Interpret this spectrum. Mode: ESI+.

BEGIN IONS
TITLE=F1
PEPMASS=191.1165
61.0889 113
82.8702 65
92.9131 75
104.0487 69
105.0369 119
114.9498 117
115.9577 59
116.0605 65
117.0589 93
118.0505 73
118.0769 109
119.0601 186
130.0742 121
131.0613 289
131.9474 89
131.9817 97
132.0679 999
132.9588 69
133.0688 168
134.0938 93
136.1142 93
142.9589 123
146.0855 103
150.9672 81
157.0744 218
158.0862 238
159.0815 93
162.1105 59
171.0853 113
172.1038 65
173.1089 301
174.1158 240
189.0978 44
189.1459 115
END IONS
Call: Likely formula C11H14N2O ([M+H]+, ion C11H15N2O+). Confidence 0.87. Retention 67 s.
Peak formulas, by exact mass: 173.1089 C11H13N2+; 157.0744 C10H9N2+; 131.0613 C8H7N2+; 119.0601 C7H7N2+; 104.0487 C7H6N+

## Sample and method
Acquired on: impact
Preparation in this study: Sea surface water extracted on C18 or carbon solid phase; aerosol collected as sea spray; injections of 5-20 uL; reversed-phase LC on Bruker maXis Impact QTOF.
Material: sea surface water
Extract: carbon solid-phase filter
Method: injection 20 uL
Study: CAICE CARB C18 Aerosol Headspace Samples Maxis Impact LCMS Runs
Tags: CAICE
